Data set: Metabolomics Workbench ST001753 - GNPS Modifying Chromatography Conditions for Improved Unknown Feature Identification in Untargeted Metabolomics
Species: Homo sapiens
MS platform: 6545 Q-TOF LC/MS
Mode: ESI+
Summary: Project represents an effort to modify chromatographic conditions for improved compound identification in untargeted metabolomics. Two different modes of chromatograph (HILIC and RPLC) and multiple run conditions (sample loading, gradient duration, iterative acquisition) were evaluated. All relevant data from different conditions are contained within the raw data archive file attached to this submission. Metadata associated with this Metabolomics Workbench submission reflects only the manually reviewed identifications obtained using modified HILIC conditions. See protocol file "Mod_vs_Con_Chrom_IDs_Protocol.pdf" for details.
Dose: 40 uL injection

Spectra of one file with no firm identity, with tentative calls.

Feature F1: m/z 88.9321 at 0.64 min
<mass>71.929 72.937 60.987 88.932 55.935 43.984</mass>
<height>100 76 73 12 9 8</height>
Likely inorganic or metal-containing ion.

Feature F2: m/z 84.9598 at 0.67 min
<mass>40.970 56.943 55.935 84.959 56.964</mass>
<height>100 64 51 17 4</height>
Likely inorganic or metal-containing ion.

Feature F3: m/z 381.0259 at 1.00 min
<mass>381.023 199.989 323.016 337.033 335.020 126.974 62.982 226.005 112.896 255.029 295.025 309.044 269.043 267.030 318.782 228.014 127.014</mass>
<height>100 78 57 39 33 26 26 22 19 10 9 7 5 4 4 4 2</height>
Best ion formula, uncertain: C14H10ClF4N2O4+.
Assigned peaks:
- 226.005: C8H5ClF4N+
- 267.030: C10H8ClF4N2+
- 295.025: C11H8ClF4N2O+ loss of C3H2O3
- 323.016: C12H9ClF3NO4+•
- 335.020: C13H8ClF4N2O2+ loss of CH2O2
- 381.023: C14H10ClF4N2O4+ (precursor)
Possible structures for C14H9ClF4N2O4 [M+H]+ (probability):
- flufenpyr, Cc1c(C(F)(F)F)cnn(-c2cc(OCC(=O)O)c(Cl)cc2F)c1=O (20%)
- something else (80%)

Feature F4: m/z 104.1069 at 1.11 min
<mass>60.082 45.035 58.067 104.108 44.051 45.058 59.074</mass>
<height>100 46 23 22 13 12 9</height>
Best ion formula, uncertain: C5H14NO+. The call may need more than this one scan.

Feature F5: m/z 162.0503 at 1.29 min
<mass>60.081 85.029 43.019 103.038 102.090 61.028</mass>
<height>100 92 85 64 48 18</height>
Small ions: 61.028 C2H5O2+.

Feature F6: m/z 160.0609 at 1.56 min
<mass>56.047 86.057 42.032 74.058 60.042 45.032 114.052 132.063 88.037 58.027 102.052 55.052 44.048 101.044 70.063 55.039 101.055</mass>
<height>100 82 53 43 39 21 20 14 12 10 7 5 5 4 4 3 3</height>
Best ion formula, uncertain: C6H10NO4+. The call may need more than this one scan.

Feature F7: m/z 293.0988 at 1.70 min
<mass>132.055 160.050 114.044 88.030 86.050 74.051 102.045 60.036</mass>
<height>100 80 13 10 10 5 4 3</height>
Composition C10H17N2O8+; not identified further. This scan alone may not settle the call. Some main peaks are unassigned, so the spectrum may be mixed.

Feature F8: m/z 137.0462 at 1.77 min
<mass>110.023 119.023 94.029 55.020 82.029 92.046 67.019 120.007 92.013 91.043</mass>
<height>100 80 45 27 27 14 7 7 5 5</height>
Best ion formula, uncertain: C5H5N4O+.

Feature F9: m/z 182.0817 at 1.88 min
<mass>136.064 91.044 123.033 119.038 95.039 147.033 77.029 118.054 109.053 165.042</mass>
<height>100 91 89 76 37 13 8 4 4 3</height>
Composition C9H12NO3+; not identified further. Some main peaks are unassigned, so the spectrum may be mixed.

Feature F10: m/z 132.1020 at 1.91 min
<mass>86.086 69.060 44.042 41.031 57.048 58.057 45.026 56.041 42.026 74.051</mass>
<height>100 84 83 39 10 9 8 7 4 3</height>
Composition C6H14NO2+; not identified further. Some main peaks are unassigned, so the spectrum may be mixed.

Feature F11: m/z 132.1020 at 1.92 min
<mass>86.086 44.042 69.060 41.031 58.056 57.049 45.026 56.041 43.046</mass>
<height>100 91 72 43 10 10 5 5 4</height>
Composition C6H14NO2+; not identified further. Some main peaks are unassigned, so the spectrum may be mixed.

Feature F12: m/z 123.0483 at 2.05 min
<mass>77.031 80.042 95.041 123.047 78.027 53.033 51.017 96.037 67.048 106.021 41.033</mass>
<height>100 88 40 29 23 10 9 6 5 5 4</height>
Neutral losses: HNCO to 80.042, CH3NO to 78.027.

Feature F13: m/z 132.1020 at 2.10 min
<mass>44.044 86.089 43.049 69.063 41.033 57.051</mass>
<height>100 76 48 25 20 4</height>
Composition C6H14NO2+; not identified further. Some main peaks are unassigned, so the spectrum may be mixed.

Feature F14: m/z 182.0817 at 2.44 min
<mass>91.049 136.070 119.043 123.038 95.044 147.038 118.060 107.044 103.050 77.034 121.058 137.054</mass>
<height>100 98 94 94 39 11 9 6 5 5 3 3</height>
Composition C9H12NO3+; not identified further. Some main peaks are unassigned, so the spectrum may be mixed.

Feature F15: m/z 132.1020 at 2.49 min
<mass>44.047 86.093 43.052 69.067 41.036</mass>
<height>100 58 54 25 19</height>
Composition C6H14NO2+; not identified further. Some main peaks are unassigned, so the spectrum may be mixed.

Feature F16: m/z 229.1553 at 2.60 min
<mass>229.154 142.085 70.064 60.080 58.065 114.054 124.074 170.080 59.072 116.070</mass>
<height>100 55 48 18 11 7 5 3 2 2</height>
Composition C11H21N2O3+; not identified further. Likely class: Carboxylic acids and derivatives.
Assigned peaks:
- 58.065: C3H8N+
- 60.080: C3H10N+
- 70.064: C4H8N+
- 114.054: C5H8NO2+
- 170.080: C8H12NO3+ loss of C3H9N
- 229.154: C11H21N2O3+ (precursor)

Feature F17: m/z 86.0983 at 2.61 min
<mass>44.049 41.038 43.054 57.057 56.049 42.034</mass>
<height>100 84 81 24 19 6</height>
Small ions: 44.049 C2H6N+.

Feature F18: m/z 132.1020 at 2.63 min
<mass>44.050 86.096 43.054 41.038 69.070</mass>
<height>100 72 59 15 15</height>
Tentatively Isoleucine, CCC(C)C(N)C(=O)O or a related isomer (C6H13NO2, [M+H]+). Likely class: Carboxylic acids and derivatives.
Assigned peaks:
- 41.038: C3H5+ loss of C3H9NO2
- 43.054: C3H7+ loss of C3H7NO2
- 44.050: C2H6N+ loss of C4H8O2
- 69.070: C5H9+ loss of CH5NO2
- 86.096: C5H12N+ loss of CH2O2
Possible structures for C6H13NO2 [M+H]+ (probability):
- Isoleucine, CCC(C)C(N)C(=O)O (66%)
- Leucine, CC(C)CC(N)C(=O)O (16%)
- something else (18%)

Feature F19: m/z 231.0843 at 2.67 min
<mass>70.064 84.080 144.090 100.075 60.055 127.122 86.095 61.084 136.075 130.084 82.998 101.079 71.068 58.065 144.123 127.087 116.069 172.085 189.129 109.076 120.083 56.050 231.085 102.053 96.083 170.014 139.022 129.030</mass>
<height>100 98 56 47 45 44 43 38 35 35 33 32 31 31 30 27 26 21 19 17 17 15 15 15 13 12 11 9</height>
Small ions: 127.087 C6H11N2O+, 109.076 C6H9N2+, 84.080 C5H10N+, 58.065 C3H8N+.
